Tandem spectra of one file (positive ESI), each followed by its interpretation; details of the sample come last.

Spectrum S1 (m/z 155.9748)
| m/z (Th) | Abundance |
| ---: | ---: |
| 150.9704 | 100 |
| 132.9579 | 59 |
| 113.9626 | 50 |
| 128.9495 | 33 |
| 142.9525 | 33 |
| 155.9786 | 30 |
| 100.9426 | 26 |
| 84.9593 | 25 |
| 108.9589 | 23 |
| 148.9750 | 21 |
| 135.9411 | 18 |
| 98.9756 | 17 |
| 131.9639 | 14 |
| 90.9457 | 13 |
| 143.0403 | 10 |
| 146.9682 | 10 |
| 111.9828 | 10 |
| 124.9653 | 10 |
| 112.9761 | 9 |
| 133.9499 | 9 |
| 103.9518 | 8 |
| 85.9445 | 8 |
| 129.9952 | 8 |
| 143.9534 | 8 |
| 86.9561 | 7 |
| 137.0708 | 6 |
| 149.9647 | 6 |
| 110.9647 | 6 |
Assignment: Likely inorganic or metal-containing ion. Elutes at 15.0 min.

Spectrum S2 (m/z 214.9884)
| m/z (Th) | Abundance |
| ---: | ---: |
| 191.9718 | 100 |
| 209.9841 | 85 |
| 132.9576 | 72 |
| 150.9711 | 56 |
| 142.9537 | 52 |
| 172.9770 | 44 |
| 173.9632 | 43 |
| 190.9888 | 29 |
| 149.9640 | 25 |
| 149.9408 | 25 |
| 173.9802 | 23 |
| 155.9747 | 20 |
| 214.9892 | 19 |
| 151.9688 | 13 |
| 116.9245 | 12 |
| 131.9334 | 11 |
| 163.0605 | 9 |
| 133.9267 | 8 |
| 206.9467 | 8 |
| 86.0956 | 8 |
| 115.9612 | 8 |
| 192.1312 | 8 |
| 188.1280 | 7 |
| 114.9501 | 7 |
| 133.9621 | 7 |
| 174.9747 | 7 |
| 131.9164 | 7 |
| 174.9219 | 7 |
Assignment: Likely inorganic or metal-containing ion. Elutes at 14.9 min.

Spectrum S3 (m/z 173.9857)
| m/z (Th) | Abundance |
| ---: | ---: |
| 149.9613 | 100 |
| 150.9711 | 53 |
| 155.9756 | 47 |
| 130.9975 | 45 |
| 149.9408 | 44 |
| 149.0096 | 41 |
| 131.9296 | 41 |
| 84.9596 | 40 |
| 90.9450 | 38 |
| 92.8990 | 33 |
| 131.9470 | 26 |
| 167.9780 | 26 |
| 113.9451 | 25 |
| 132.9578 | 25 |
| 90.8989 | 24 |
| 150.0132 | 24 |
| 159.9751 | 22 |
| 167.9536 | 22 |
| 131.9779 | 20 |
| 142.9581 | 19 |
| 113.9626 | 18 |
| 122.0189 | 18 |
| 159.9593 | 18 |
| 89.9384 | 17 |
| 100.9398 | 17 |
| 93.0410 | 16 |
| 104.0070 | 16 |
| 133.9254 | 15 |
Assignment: Likely inorganic or metal-containing ion. Elutes at 15.0 min.

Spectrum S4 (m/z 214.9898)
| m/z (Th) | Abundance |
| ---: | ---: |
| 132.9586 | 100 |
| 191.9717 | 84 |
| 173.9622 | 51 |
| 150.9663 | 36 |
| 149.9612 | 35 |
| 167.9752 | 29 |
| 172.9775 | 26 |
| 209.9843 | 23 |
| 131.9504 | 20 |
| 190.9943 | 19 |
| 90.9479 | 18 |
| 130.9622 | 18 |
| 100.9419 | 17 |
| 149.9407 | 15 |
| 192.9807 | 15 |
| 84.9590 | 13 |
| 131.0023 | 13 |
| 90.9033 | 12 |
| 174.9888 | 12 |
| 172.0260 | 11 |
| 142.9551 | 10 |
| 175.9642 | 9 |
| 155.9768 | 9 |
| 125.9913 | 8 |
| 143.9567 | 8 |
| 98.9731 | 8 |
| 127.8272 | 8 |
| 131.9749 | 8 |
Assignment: Likely inorganic or metal-containing ion. Elutes at 15.0 min.

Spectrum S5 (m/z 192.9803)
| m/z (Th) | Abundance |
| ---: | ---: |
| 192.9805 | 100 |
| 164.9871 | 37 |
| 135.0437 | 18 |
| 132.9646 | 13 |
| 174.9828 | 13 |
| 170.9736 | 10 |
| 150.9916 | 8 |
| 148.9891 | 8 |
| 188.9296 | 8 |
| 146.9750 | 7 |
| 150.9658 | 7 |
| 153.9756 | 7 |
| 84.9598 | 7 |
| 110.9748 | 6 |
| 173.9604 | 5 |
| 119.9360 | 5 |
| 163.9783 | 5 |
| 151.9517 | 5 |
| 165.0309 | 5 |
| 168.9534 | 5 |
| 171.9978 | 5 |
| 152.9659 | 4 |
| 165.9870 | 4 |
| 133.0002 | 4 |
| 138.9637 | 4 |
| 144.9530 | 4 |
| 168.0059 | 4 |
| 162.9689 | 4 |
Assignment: Likely inorganic or metal-containing ion. Elutes at 14.9 min.

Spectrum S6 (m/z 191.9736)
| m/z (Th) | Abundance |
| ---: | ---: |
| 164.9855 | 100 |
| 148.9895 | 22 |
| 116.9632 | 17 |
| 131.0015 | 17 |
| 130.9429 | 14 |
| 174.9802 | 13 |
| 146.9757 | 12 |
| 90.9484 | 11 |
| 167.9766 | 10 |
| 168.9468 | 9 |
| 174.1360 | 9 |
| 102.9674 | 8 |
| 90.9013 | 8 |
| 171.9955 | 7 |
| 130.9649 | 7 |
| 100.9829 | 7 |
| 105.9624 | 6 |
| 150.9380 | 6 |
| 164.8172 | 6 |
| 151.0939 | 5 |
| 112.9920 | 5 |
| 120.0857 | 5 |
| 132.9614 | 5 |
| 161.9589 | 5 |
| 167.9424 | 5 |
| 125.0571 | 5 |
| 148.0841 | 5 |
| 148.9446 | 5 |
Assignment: Likely inorganic or metal-containing ion. Elutes at 15.0 min.

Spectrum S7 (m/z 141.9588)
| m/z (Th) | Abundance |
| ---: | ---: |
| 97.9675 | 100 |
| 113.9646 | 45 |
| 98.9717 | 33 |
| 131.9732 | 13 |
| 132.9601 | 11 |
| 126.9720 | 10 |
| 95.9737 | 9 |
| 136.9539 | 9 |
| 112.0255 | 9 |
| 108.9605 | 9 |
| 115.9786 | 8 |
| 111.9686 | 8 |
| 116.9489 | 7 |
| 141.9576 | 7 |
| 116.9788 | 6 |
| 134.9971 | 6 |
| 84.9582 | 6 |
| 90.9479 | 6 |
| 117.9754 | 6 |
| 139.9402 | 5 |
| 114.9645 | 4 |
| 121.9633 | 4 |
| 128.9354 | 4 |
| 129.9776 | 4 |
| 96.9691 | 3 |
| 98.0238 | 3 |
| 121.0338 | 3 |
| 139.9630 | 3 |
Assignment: Likely inorganic or metal-containing ion. A better scan would help confirm this. Elutes at 15.0 min.

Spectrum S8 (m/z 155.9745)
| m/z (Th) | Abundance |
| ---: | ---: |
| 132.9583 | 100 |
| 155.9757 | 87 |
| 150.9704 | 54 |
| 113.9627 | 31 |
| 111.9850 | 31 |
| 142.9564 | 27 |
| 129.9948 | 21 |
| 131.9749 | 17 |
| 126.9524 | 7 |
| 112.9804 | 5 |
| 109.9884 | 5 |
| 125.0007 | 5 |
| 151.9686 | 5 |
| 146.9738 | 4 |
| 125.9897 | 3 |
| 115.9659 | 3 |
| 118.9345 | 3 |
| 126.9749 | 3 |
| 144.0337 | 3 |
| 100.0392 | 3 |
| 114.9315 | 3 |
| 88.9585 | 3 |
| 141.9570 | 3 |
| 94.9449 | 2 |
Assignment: Likely inorganic or metal-containing ion. Elutes at 14.9 min.

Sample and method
Sample origin: Mus musculus
MS platform: maXis
Preparation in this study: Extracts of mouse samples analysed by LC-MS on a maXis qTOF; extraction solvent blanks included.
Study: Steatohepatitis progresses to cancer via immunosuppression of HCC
